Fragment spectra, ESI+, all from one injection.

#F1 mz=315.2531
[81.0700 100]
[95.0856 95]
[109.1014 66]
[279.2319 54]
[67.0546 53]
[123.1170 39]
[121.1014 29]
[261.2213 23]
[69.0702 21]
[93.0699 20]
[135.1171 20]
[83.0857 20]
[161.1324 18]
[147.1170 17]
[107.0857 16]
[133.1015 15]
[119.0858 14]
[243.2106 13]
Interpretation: A weak lead: FA 18:1;O2, C18H34O4, [M+H]+. Elutes at 4.6 min.
Annotated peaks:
279.2319: C18H31O2+
261.2213: C18H29O+
243.2106: C18H27+
161.1324: C12H17+
147.1170: C11H15+
135.1171: C10H15+
133.1015: C10H13+
123.1170: C9H15+
121.1014: C9H13+
119.0858: C9H11+
109.1014: C8H13+
107.0857: C8H11+
95.0856: C7H11+
93.0699: C7H9+
83.0857: C6H11+
81.0700: C6H9+
69.0702: C5H9+
67.0546: C5H7+

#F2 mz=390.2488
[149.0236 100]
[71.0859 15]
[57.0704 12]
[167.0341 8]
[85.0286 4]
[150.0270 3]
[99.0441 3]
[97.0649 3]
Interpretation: Tentative composition C19H36NO7+. A better scan would help confirm this. Elutes at 4.6 min.
Annotated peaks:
167.0341: C8H7O4+
149.0236: C8H5O3+
71.0859: C5H11+
57.0704: C4H9+

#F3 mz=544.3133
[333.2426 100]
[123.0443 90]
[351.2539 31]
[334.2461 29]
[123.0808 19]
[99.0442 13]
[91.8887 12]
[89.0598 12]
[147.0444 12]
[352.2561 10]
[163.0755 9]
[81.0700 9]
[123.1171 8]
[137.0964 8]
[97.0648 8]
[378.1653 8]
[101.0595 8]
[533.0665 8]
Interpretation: Ion C27H46NO10+, likely [M+NH4]+ of C27H42O10; structure open. Elutes at 4.6 min.
Chance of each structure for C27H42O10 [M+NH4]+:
12% O=C(O)CCCCCCCCCCCCCCc1cc(O)cc(OC2OC(C(=O)O)C(O)C(O)C2O)c1 (in silico)
88% not listed
Annotated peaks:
351.2539: C21H35O4+
333.2426: C21H33O3+
163.0755: C10H11O2+
147.0444: C9H7O2+
137.0964: C9H13O+
123.1171: C9H15+
123.0808: C8H11O+
123.0443: C7H7O2+
101.0595: C5H9O2+
99.0442: C5H7O2+
97.0648: C6H9O+
89.0598: C4H9O2+
81.0700: C6H9+

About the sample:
Sample origin: Mus musculus
MS platform: Q Exactive
Material: feces
Treatment: mono-colonized with Closhidium histolytica
Study: Mono-Colonized GF Reporter Mice
Repository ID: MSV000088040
